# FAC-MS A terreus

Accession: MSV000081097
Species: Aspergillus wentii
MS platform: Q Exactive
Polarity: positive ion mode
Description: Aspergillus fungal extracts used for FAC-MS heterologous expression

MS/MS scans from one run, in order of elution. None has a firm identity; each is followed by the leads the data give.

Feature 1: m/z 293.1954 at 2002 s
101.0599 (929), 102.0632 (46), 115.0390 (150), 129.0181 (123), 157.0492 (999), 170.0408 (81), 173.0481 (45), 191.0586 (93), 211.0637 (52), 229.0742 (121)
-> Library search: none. Formula: undetermined. By mass alone: 101.0599 C5H9O2+.

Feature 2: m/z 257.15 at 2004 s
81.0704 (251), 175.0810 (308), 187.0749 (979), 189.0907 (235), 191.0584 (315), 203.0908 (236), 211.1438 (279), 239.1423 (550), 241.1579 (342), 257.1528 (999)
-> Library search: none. Formula: undetermined.

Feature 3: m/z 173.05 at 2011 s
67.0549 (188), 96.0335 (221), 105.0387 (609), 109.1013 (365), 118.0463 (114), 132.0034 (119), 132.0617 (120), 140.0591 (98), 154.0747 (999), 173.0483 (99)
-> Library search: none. Formula: undetermined.

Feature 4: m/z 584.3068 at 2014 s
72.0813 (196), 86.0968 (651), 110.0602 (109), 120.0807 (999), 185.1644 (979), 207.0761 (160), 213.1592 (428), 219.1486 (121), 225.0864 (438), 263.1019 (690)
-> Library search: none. Formula: undetermined. By mass alone: 120.0807 C8H10N+, 110.0602 C6H8NO+, 86.0968 C5H12N+. Commonly read as 120.0807 (phenylalanine immonium), though other structures fit.

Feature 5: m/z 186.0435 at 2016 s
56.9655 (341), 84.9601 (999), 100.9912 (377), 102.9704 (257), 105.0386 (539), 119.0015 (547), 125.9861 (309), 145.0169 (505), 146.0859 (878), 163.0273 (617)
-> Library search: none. Formula: undetermined.

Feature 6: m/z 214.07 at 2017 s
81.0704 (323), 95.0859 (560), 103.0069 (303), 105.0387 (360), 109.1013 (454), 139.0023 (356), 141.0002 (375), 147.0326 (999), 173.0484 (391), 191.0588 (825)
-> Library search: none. Formula: undetermined.

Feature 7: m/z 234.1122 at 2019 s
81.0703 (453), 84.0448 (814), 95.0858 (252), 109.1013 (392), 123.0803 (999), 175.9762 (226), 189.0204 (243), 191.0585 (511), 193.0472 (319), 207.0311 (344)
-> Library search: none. Formula: undetermined. By mass alone: 123.0803 C8H11O+, 109.1013 C8H13+, 95.0858 C7H11+.

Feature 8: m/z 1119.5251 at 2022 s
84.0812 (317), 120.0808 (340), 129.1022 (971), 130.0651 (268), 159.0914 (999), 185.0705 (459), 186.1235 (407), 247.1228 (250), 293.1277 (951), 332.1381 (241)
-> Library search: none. Formula: undetermined. By mass alone: 159.0914 C10H11N2+, 130.0651 C9H8N+, 129.1022 C6H13N2O+, 120.0808 C8H10N+. Commonly read as 159.0914 (tryptophan immonium), 130.0651 (indole methylene), 120.0808 (phenylalanine immonium), though other structures fit.
